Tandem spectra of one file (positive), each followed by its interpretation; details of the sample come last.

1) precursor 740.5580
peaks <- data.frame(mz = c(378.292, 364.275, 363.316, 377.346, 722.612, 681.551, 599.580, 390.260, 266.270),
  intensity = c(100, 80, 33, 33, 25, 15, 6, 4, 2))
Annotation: Composition C42H79NO7P+; not identified further. Class: Glycerophospholipids. This scan alone may not settle the call. Estimated probability 0.97. RT 3487 s.

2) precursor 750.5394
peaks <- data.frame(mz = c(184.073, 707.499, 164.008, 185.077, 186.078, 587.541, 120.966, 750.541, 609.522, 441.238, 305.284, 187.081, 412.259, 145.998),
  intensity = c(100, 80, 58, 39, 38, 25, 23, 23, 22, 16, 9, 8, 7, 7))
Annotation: Best ion formula, uncertain: C41H78NNaO7P+. Class: Glycerophospholipids. This scan alone may not settle the call. Estimated probability 0.86. RT 3487 s.
Peak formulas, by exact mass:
145.998 C2H6NNaO3P+
164.008 C2H8NNaO4P+
305.284 C21H37O+
412.259 C20H40NNaO4P+
441.238 C21H39NaO6P+
587.541 C39H71O3+
609.522 C39H70NaO3+
707.499 C39H73NaO7P+ (C2H5N lost)
750.541 C41H78NNaO7P+ (precursor)

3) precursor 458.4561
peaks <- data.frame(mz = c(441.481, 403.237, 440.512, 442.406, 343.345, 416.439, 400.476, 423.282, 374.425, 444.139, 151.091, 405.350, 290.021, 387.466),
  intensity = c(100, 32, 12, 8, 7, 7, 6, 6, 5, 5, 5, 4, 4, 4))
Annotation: Best ion formula, uncertain: C28H60NO3+. This scan alone may not settle the call. Some main peaks are unassigned, so the spectrum may be mixed. RT 3488 s.

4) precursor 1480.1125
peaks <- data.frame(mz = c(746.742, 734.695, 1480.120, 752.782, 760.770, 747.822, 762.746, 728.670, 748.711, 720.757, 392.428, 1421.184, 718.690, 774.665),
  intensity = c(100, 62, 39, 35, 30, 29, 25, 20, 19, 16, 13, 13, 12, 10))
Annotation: Best ion formula, uncertain: C84H157N2O14P2+. This ion alone may not settle the call. Some main peaks are unassigned, so the spectrum may be mixed. RT 3494 s.

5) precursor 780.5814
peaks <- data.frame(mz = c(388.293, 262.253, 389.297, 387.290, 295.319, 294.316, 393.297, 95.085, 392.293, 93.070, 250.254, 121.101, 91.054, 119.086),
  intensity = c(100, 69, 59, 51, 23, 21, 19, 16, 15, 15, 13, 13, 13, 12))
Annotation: Best ion formula, uncertain: C45H81NO7P+. The selected precursor is its M+2 isotope peak. Estimated probability 0.77. RT 3505 s.

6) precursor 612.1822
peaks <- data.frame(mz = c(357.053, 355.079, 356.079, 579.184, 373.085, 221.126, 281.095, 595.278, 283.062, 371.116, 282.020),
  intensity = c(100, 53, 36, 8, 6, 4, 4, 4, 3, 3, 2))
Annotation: Reads as siloxane background ion. This scan alone may not settle the call. Estimated probability 0.93. RT 3517 s.

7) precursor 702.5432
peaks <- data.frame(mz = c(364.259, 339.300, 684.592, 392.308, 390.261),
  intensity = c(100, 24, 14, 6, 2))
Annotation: Composition C39H77NO7P+; not identified further. RT 3518 s.

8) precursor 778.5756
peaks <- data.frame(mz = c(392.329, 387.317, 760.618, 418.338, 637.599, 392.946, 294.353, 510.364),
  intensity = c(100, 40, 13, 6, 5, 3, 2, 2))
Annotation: Best ion formula, uncertain: C45H81NO7P+. RT 3520 s.
Peak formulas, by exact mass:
392.329 C21H47NO3P+

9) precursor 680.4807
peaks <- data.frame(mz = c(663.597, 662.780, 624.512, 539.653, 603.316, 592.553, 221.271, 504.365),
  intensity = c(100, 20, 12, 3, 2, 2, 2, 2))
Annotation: Best ion formula, uncertain: C42H67NO4P+. This ion alone may not settle the call. Some main peaks are unassigned, so the spectrum may be mixed. RT 3520 s.

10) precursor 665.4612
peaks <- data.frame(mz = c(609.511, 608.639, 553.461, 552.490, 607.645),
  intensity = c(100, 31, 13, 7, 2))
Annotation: Best ion formula, uncertain: C42H64O4P+. The selected precursor is its M+2 isotope peak. RT 3521 s.

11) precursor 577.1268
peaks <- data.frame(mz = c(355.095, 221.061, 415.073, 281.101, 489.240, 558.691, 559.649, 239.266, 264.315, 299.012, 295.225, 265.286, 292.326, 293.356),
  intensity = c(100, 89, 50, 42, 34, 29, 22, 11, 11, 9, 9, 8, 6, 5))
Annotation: Reads as siloxane background ion. This scan alone may not settle the call. Estimated probability 0.93. RT 3521 s.

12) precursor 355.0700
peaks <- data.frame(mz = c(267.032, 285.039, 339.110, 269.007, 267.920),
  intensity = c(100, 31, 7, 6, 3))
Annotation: Reads as siloxane background ion. This scan alone may not settle the call. Estimated probability 0.93. RT 3521 s.

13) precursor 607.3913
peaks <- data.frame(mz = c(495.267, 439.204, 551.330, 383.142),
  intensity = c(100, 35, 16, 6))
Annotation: Likely formula C38H55O4P ([M+H]+, ion C38H56O4P+). Class: Organic phosphoric acids and derivatives. Estimated probability 0.88. RT 3523 s.
Chance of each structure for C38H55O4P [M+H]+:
CC(C)(C)c1ccc(OP(=O)(Oc2ccc(C(C)(C)C)cc2C(C)(C)C)Oc2ccc(C(C)(C)C)cc2C(C)(C)C)cc1 (in silico), p=0.16
(2-tert-butylphenyl) bis(2,4-ditert-butylphenyl) phosphate, CC(C)(C)c1ccc(OP(=O)(Oc2ccccc2C(C)(C)C)Oc2ccc(C(C)(C)C)cc2C(C)(C)C)c(C(C)(C)C)c1, p=0.04
other, p=0.80
Peak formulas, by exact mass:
383.142 C22H24O4P+
439.204 C26H32O4P+
495.267 C30H40O4P+
551.330 C34H48O4P+ (C4H8 lost)

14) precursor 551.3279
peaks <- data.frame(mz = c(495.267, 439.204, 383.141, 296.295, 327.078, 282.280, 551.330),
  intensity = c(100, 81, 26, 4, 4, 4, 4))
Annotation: [M+H]+ of C34H47O4P; best candidate, uncertain: bis(2,4-ditert-butylphenyl) phenyl phosphate, CC(C)(C)c1ccc(OP(=O)(Oc2ccccc2)Oc2ccc(C(C)(C)C)cc2C(C)(C)C)c(C(C)(C)C)c1. Class: Organic phosphoric acids and derivatives. Estimated probability 0.55. RT 3526 s.
Chance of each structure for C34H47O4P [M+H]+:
bis(2,4-ditert-butylphenyl) phenyl phosphate, CC(C)(C)c1ccc(OP(=O)(Oc2ccccc2)Oc2ccc(C(C)(C)C)cc2C(C)(C)C)c(C(C)(C)C)c1, p=0.55
other, p=0.45
Peak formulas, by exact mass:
383.141 C22H24O4P+
439.204 C26H32O4P+
495.267 C30H40O4P+ (C4H8 lost)
551.330 C34H48O4P+ (precursor)

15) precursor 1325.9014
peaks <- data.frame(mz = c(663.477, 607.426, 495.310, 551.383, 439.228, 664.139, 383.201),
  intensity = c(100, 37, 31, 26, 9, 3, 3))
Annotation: Best ion formula, uncertain: C84H127O8P2+. This ion alone may not settle the call. Some main peaks are unassigned, so the spectrum may be mixed. RT 3527 s.

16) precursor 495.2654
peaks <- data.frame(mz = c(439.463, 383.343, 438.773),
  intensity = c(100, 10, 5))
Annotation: Composition C30H40O4P+; not identified further. This scan alone may not settle the call. Some main peaks are unassigned, so the spectrum may be mixed. RT 3527 s.

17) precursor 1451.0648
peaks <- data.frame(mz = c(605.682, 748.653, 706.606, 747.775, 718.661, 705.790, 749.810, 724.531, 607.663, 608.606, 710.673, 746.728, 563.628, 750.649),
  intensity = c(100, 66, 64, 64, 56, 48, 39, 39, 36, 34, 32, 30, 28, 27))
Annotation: Best ion formula, uncertain: C79H154NO17P2+. This scan alone may not settle the call. Some main peaks are unassigned, so the spectrum may be mixed. RT 3527 s.

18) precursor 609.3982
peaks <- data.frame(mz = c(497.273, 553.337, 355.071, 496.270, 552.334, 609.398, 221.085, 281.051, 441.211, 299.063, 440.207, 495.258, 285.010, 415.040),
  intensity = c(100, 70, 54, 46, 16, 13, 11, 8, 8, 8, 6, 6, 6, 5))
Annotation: Reads as siloxane background ion. Estimated probability 0.95. RT 3532 s.

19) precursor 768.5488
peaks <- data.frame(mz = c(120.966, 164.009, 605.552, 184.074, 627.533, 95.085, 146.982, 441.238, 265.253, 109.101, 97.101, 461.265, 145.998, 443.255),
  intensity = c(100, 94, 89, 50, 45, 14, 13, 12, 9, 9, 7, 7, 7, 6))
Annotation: Composition C41H80NNaO8P+; not identified further. Class: Glycerophospholipids. Estimated probability 0.97. RT 3533 s.
Peak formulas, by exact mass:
95.085 C7H11+
97.101 C7H13+
109.101 C8H13+
145.998 C2H6NNaO3P+
146.982 C2H5NaO4P+
164.009 C2H8NNaO4P+
265.253 C18H33O+
441.238 C21H39NaO6P+
605.552 C39H73O4+
627.533 C39H72NaO4+

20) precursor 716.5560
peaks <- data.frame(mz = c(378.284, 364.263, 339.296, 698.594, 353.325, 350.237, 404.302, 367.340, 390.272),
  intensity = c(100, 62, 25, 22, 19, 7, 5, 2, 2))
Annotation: Best ion formula, uncertain: C40H79NO7P+. RT 3542 s.

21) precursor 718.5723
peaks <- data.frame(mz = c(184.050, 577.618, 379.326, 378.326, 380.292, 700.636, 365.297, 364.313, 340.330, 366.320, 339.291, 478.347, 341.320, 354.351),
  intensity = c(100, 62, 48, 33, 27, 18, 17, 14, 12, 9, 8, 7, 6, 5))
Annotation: Best ion formula, uncertain: C40H81NO7P+. This scan alone may not settle the call. Estimated probability 0.77. RT 3548 s.
Peak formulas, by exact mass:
339.291 C21H39O3+
341.320 C25H41+
380.292 C19H43NO4P+

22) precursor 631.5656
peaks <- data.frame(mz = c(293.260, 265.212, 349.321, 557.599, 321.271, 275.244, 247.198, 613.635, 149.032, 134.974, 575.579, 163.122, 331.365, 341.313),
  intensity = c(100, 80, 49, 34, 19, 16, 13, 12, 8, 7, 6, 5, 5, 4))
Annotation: Best ion formula, uncertain: C41H75O4+. This scan alone may not settle the call. RT 3549 s.

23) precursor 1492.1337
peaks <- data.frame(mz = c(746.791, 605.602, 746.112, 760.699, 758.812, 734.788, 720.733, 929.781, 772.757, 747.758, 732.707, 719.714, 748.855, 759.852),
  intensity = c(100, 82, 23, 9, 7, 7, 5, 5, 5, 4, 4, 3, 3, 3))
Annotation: Best ion formula, uncertain: C82H161N2O16P2+. This ion alone may not settle the call. Some main peaks are unassigned, so the spectrum may be mixed. RT 3553 s.

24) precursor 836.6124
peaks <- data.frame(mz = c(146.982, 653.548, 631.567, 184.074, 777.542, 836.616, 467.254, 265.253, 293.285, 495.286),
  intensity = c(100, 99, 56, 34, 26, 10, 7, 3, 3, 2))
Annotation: Likely formula C46H88NO8P ([M+Na]+, ion C46H88NNaO8P+). Class: Glycerophospholipids. This scan alone may not settle the call. Estimated probability 0.80. RT 3553 s.
Peak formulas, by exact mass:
146.982 C2H5NaO4P+
467.254 C23H41NaO6P+
777.542 C43H79NaO8P+ (C3H9N lost)
836.616 C46H88NNaO8P+ (precursor)

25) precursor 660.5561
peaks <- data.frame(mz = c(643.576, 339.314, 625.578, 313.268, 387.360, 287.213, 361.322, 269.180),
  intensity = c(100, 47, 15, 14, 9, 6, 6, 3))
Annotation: Composition C41H74NO5+; not identified further. This scan alone may not settle the call. Some main peaks are unassigned, so the spectrum may be mixed. RT 3560 s.

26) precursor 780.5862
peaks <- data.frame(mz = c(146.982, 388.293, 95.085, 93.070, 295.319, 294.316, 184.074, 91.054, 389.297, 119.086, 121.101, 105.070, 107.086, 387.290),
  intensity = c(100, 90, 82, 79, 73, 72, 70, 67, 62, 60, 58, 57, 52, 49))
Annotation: Low-mass fragments fit 121.101 C9H13+, 119.086 C9H11+, 107.086 C8H11+, 105.070 C8H9+, 95.085 C7H11+, 93.070 C7H9+, 91.054 C7H7+. Often a marker: 91.054 (benzyl or tropylium); isomers are possible. RT 3565 s.

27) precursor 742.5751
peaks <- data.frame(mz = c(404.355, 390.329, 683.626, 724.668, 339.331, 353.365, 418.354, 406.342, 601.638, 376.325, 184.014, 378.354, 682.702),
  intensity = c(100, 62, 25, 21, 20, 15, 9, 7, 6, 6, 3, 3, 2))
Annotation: Best ion formula, uncertain: C42H81NO7P+. This scan alone may not settle the call. RT 3567 s.

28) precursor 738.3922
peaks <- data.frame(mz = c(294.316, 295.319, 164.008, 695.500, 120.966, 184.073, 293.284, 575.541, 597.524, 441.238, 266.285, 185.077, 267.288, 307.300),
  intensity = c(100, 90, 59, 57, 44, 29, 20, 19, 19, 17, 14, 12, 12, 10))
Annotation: No confident match or formula. RT 3571 s.

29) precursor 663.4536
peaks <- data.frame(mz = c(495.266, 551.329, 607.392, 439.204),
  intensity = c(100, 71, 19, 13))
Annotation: Likely Tris(2,4-di-tert-butylphenyl)phosphate, CC(C)(C)c1ccc(OP(=O)(Oc2ccc(C(C)(C)C)cc2C(C)(C)C)Oc2ccc(C(C)(C)C)cc2C(C)(C)C)c(C(C)(C)C)c1 or a close isomer (C42H63O4P, [M+H]+). Class: Organic phosphoric acids and derivatives. Estimated probability 0.75. RT 3577 s.
Chance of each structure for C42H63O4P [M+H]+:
Tris(2,4-di-tert-butylphenyl)phosphate, CC(C)(C)c1ccc(OP(=O)(Oc2ccc(C(C)(C)C)cc2C(C)(C)C)Oc2ccc(C(C)(C)C)cc2C(C)(C)C)c(C(C)(C)C)c1, p=0.40
tris(3,5-ditert-butylphenyl) phosphate, CC(C)(C)c1cc(OP(=O)(Oc2cc(C(C)(C)C)cc(C(C)(C)C)c2)Oc2cc(C(C)(C)C)cc(C(C)(C)C)c2)cc(C(C)(C)C)c1, p=0.04
other, p=0.56
Peak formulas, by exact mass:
439.204 C26H32O4P+
495.266 C30H40O4P+
551.329 C34H48O4P+
607.392 C38H56O4P+ (C4H8 lost)

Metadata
Species: Homo sapiens
Mass spectrometer: LTQ Orbitrap Velos
Preparation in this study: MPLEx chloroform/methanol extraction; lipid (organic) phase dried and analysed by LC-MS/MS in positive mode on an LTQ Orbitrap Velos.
Time: 18 hours
Method: lipidomics, positive mode
Treatment: mock infection
Material: Calu-3 2B4 cells
Dataset: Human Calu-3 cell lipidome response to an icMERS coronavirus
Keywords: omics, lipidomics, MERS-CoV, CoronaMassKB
